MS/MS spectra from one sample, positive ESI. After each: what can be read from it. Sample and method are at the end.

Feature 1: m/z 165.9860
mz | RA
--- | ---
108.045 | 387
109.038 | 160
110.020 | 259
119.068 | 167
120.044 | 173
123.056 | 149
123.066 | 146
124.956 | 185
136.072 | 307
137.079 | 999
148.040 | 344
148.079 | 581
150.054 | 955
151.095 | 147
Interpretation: Unassigned. RT 2.1 min.

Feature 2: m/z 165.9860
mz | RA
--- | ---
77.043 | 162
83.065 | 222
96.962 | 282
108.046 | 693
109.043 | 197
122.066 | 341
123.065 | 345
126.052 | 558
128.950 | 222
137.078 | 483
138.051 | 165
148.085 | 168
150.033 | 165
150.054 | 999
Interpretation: Unassigned. RT 2.1 min.

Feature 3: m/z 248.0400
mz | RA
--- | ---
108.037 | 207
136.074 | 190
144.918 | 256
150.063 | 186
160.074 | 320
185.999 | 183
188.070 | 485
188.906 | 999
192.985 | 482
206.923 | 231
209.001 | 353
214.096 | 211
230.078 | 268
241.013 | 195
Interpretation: Losses from the precursor: H3PO4 to 150.063. RT 2.1 min.

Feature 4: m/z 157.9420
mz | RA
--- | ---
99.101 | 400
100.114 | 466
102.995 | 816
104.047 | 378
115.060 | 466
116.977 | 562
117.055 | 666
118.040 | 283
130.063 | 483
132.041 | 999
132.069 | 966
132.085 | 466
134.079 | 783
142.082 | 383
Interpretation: Unknown. RT 2.1 min.

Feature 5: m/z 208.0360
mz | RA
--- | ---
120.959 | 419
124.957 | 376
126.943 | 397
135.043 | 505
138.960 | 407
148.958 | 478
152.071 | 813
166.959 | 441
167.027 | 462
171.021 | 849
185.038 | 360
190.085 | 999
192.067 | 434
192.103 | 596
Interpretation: No confident match or formula. RT 2.1 min.

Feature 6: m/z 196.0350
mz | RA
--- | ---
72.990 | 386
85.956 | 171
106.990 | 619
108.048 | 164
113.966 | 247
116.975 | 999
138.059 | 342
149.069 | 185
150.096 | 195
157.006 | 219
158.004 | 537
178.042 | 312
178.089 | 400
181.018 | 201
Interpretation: No annotation. RT 2.1 min.

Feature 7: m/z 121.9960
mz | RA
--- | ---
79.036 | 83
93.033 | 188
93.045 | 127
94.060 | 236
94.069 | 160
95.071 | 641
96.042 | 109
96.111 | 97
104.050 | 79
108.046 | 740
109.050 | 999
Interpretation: Unknown. RT 2.1 min.

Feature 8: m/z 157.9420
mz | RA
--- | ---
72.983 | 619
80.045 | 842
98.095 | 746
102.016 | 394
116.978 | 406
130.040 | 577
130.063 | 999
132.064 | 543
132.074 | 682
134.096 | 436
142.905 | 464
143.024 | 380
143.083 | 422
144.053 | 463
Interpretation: Unknown. RT 2.1 min.

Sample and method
Sample origin: Lecanicillium psalliotae
Mass spectrometer: Xevo TQ MS
Medium: coffee
Strain: H35
Data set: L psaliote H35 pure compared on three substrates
Tags: Hyperparasite fungi
Accession: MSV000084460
